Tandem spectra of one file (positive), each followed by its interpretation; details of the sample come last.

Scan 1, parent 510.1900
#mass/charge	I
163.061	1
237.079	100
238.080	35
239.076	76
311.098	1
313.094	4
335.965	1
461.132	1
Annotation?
Ranked ion formulas (unconfirmed): C24H33NO9P+ 0.11. tR 12.2 min.

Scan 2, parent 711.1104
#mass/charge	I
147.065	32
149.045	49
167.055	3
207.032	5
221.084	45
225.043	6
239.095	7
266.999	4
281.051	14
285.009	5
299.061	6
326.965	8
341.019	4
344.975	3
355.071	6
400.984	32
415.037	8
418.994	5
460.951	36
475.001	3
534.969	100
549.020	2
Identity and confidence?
Likely siloxane background ion. tR 13.8 min.

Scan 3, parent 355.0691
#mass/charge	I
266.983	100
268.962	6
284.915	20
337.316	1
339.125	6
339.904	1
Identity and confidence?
Likely siloxane background ion. This scan alone may not settle the call. tR 13.9 min.

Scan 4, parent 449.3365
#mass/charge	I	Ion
113.000	15	C3HN2O3+
169.026	100	C6H5N2O4+
189.188	3
234.176	3
271.807	3
400.411	3
What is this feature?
Ion formula probably C26H45N2O4+. This scan alone may not settle the call. tR 12.5 min.

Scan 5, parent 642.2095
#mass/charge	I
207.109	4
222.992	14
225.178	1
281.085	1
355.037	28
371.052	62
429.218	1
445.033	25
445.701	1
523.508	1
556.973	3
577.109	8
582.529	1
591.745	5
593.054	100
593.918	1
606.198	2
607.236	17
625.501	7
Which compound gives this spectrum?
Likely siloxane background ion. This scan alone may not settle the call. tR 13.4 min.

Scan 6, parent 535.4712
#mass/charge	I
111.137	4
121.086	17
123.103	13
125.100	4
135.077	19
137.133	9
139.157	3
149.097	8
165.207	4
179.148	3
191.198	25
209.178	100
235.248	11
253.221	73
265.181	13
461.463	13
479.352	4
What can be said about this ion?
Ion formula C34H63O4+; adduct and structure open. This scan alone may not settle the call. tR 13.8 min.

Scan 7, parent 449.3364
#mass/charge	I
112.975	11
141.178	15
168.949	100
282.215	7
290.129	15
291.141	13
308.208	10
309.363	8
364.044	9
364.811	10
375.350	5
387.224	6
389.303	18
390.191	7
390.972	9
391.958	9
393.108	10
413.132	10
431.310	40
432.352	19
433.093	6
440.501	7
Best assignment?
Ion formula probably C26H45N2O4+. This scan alone may not settle the call. Some main peaks are unassigned, so the spectrum may be mixed. tR 12.8 min.

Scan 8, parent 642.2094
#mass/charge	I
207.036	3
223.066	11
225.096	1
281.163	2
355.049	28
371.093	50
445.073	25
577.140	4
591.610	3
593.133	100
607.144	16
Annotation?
Likely siloxane background ion. This scan alone may not settle the call. tR 13.2 min.

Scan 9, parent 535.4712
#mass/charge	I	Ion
93.070	6	C7H9+
95.085	31	C7H11+
97.065	1	C6H9O+
97.101	18	C7H13+
107.085	6	C8H11+
109.101	32	C8H13+
111.080	2	C7H11O+
111.117	9	C8H15+
121.101	25	C9H13+
123.117	15	C9H15+
125.096	2	C8H13O+
125.132	2	C9H17+
135.117	22	C10H15+
137.133	5	C10H17+
149.132	7	C11H17+
151.148	2	C11H19+
153.127	2	C10H17O+
191.179	12	C14H23+
209.190	23	C14H25O+
235.242	2	C17H31+
253.253	10	C17H33O+
535.472	100	C34H63O4+ (precursor)
What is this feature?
Ion formula probably C34H63O4+. tR 13.9 min.

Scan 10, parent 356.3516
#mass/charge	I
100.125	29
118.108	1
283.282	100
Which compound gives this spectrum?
Ion formula probably C22H46NO2+. tR 13.7 min.

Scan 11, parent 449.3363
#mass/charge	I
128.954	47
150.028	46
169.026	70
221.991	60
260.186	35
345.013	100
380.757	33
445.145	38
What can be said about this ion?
Ion formula probably C26H45N2O4+. This scan alone may not settle the call. tR 12.4 min.

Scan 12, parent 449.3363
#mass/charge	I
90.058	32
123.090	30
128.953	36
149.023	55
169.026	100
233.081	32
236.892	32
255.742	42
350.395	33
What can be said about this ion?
Ion formula probably C26H45N2O4+. This scan alone may not settle the call. tR 13.0 min.

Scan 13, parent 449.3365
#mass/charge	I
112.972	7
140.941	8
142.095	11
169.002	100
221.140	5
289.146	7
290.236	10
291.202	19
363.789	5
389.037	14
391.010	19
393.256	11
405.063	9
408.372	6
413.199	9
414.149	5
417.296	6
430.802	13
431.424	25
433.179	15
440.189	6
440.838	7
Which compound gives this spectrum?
Ion formula probably C26H45N2O4+. This scan alone may not settle the call. Some main peaks are unassigned, so the spectrum may be mixed. tR 12.5 min.

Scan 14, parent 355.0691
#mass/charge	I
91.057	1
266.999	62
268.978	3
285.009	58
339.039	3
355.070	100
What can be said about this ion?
Likely siloxane background ion. tR 13.9 min.

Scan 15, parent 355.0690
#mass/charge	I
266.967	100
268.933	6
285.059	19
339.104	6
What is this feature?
Likely siloxane background ion. This scan alone may not settle the call. tR 13.1 min.

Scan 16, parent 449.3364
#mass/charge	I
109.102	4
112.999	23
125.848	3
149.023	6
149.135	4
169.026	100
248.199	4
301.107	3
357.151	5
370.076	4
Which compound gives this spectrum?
Ion formula probably C26H45N2O4+. This scan alone may not settle the call. Some main peaks are unassigned, so the spectrum may be mixed. tR 12.8 min.

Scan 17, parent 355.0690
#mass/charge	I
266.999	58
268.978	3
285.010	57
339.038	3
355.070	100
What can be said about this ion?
Likely siloxane background ion. tR 13.1 min.

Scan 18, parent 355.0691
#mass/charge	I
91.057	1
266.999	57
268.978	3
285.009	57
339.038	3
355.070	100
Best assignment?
Likely siloxane background ion. tR 13.3 min.

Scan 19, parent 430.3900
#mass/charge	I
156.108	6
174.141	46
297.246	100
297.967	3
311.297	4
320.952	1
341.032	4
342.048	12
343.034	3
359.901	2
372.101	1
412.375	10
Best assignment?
Ion formula probably C25H52NO4+. Some main peaks are unassigned, so the spectrum may be mixed. tR 12.5 min.

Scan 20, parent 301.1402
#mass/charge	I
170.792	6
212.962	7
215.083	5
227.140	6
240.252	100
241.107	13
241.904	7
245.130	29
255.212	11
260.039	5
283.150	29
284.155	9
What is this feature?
Ion formula probably C16H22NaO4+. This scan alone may not settle the call. tR 12.7 min.

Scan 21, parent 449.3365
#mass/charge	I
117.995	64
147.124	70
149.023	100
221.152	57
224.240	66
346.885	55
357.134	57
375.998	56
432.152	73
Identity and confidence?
Ion formula probably C26H45N2O4+. This scan alone may not settle the call. tR 13.5 min.

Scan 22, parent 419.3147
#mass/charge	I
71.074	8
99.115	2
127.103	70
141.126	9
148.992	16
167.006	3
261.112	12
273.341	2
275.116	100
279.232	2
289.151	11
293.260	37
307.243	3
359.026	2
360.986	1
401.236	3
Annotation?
Ion formula probably C26H43O4+. This scan alone may not settle the call. Some main peaks are unassigned, so the spectrum may be mixed. tR 13.6 min.

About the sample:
Organism or sample type: Homo sapiens
Acquired on: LTQ Velos ETD
Study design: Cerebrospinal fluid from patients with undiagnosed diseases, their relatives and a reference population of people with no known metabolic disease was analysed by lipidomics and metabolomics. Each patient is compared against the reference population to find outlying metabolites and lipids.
Sample metadata: clinical group: reference population, no known metabolic disease; material: cerebrospinal fluid; method: LC-MS/MS lipidomics, positive mode
Dataset: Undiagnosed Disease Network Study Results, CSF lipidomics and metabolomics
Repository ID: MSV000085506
